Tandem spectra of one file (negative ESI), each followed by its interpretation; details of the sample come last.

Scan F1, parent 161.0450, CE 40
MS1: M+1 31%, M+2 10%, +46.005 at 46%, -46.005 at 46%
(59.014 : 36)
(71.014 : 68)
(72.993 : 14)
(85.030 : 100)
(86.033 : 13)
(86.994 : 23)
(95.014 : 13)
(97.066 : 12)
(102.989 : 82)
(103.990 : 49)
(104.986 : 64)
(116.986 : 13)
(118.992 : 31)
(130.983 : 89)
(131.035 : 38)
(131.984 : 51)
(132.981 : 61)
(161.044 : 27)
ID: Mass differences fit CH2O to 131.035. No formula scored well. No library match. RT 301 s.

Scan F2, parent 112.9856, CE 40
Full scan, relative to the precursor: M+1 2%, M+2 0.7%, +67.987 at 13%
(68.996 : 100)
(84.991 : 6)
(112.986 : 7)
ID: Tentatively Trifluoroacetic acid, O=C(O)C(F)(F)F or a related isomer (C2HF3O2, [M-H]-). (p = 0.52). RT 302 s.
Structure candidates for C2HF3O2 [M-H]-, most likely first: Trifluoroacetic acid, O=C(O)C(F)(F)F: 0.48 | something else: 0.52
Peak assignments: 68.996 = CF3- loss of CO2 | 84.991 = CF3O- loss of CO | 112.986 = precursor

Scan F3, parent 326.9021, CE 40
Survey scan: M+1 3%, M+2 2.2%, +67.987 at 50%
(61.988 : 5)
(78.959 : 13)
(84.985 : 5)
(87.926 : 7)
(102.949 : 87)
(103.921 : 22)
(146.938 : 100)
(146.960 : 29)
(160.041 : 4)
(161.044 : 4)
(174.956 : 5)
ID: Likely inorganic or metal-containing ion. (p = 0.80). RT 304 s.

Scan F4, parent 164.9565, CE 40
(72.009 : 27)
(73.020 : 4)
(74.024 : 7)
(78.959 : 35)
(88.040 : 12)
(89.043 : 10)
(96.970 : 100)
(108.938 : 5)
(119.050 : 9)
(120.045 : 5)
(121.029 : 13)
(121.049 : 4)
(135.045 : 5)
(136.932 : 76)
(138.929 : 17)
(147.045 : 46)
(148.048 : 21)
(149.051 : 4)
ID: No formula scored well. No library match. The spectrum may be mixed. RT 304 s.

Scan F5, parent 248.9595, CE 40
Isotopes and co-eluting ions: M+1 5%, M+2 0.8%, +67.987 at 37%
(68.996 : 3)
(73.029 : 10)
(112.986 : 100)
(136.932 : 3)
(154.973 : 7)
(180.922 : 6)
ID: Likely inorganic or metal-containing ion. (p = 0.80). RT 305 s.

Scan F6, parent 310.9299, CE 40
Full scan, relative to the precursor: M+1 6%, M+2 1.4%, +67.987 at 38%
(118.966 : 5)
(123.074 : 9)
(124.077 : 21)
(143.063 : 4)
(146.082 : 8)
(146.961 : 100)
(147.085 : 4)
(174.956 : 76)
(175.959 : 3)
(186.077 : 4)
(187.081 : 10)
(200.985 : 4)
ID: Likely inorganic or metal-containing ion. (p = 0.80). RT 305 s.

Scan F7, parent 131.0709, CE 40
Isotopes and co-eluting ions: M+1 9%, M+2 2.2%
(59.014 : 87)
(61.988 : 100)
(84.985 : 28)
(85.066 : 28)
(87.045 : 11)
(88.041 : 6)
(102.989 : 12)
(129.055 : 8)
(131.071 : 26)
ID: The ion is C6H11O3-. RT 306 s.

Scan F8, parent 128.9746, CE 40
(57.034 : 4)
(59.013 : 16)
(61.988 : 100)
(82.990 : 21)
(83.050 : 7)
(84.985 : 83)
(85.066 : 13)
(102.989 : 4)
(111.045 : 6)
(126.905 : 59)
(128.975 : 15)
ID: Mass differences fit CO2 to 84.985. No formula scored well. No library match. The spectrum may be mixed. RT 306 s.

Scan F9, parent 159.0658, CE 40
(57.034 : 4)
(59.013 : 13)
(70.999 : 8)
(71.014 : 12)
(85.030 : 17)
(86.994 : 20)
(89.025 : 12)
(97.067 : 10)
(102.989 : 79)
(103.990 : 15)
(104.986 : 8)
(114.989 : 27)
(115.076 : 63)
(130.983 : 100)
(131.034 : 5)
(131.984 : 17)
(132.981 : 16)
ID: Best ion formula, uncertain: C7H11O4-. This ion alone may not settle the call. Some main peaks are unassigned, so the spectrum may be mixed. The spectrum may be mixed. RT 306 s.

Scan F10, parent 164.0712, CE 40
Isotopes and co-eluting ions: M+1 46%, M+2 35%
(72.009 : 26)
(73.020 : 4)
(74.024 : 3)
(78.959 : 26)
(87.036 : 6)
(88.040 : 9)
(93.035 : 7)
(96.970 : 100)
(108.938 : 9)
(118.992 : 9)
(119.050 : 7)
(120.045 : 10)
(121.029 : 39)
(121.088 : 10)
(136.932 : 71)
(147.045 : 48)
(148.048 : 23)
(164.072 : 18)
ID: Mass differences fit NH3 to 147.045. No formula scored well. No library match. RT 307 s.

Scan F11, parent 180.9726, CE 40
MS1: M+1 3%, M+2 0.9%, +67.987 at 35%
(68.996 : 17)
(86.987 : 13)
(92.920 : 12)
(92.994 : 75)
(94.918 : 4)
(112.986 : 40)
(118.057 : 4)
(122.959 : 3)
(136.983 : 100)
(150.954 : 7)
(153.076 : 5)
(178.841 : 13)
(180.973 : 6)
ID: [M-H+HCOONa]- of C2HF3O2; best candidate, uncertain: Trifluoroacetic acid, O=C(O)C(F)(F)F. This ion alone may not settle the call. (p = 0.64). RT 307 s.
Peak assignments: 68.996 = CF3- | 86.987 = CHFNaO2- loss of C2F2O2 | 112.986 = C2F3O2- loss of CHNaO2 | 136.983 = C2HF3NaO2- loss of CO2 | 180.973 = precursor

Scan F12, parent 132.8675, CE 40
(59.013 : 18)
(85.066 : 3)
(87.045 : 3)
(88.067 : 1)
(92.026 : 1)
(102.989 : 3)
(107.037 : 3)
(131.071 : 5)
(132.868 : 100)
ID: No formula scored well. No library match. RT 307 s.

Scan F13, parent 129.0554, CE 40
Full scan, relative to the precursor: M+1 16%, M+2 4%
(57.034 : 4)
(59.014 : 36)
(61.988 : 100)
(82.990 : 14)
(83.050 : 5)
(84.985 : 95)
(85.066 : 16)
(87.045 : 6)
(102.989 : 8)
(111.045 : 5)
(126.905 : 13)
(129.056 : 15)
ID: The ion is C6H9O3-. Some main peaks are unassigned, so the spectrum may be mixed. RT 307 s.

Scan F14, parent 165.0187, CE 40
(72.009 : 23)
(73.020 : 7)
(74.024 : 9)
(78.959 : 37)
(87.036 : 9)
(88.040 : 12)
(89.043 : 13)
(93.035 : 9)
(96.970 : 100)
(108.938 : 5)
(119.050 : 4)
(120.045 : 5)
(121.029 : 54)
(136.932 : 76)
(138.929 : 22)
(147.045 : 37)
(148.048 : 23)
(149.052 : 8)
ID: Ion C8H5O4-, likely [M-H]- of C8H6O4; structure open. Some main peaks are unassigned, so the spectrum may be mixed. The spectrum may be mixed. RT 307 s.

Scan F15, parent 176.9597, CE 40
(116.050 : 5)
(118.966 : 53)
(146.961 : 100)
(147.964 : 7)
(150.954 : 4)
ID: Likely inorganic or metal-containing ion. (p = 0.80) The spectrum may be mixed. RT 308 s.

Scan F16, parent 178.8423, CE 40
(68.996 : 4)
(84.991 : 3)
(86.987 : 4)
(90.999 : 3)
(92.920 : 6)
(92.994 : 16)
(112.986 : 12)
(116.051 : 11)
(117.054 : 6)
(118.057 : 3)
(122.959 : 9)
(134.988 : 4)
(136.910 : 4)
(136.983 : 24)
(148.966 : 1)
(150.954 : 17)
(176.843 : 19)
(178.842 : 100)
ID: Likely inorganic or metal-containing ion. (p = 0.80) The spectrum may be mixed. RT 308 s.

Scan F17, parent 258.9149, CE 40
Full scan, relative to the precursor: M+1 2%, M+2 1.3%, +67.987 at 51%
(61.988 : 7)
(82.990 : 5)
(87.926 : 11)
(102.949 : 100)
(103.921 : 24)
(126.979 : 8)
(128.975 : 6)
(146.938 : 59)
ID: Likely inorganic or metal-containing ion. (p = 0.80). RT 308 s.

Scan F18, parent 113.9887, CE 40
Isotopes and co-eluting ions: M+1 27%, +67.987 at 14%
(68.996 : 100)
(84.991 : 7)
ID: [M-H]- of C2HF3O2, probably Trifluoroacetic acid, O=C(O)C(F)(F)F. What was isolated is the M+1 isotope of that ion. (p = 0.75). RT 308 s.

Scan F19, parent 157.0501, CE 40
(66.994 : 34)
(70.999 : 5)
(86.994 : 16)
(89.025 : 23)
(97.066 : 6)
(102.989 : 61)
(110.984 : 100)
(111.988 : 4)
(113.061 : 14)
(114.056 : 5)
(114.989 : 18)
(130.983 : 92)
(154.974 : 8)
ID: Best ion formula, uncertain: C7H9O4-. Some main peaks are unassigned, so the spectrum may be mixed. The spectrum may be mixed. RT 309 s.

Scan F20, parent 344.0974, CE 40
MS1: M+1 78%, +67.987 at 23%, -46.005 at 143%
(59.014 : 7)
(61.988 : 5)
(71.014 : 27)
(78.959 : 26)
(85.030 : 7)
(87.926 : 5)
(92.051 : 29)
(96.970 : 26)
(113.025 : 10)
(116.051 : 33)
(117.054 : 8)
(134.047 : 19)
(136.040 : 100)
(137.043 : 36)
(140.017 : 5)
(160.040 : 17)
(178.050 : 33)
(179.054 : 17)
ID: No formula scored well. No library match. RT 309 s.

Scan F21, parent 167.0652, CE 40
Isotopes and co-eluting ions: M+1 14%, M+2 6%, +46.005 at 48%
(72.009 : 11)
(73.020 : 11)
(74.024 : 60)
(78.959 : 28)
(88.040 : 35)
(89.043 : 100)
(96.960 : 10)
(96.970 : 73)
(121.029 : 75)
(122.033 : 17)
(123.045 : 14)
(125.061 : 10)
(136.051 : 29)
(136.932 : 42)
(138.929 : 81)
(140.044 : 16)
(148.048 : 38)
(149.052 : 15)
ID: No formula scored well. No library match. RT 309 s.

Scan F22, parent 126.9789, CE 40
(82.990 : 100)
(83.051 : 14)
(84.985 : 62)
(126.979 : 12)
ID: Mass differences fit CO2 to 82.990. No formula scored well. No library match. The spectrum may be mixed. RT 309 s.

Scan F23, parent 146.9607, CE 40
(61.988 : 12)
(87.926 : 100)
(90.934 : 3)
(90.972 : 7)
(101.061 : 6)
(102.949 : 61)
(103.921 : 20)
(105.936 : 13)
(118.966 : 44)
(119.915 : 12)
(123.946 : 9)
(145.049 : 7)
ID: Likely inorganic or metal-containing ion. (p = 0.80) The spectrum may be mixed. RT 311 s.

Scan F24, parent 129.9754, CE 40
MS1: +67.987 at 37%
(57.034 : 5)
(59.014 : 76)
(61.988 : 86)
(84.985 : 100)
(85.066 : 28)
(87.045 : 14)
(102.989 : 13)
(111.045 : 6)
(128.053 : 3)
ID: No formula scored well. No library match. RT 311 s.

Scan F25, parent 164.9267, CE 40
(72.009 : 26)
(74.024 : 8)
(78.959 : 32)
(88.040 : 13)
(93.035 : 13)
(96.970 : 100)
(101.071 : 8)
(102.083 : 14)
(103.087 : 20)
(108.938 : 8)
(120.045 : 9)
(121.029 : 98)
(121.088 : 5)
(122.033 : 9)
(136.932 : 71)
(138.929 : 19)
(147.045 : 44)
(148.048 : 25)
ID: Mass differences fit CO to 136.932. No formula scored well. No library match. The spectrum may be mixed. RT 311 s.

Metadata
Source: Caenorhabditis elegans
Method: negative mode
Fraction: 4.5-5 min
Treatment: heat shock
Sample: fractionation: fraction 4.5-5 min
Title: Heatshock response of C. elegans using IROA (II)
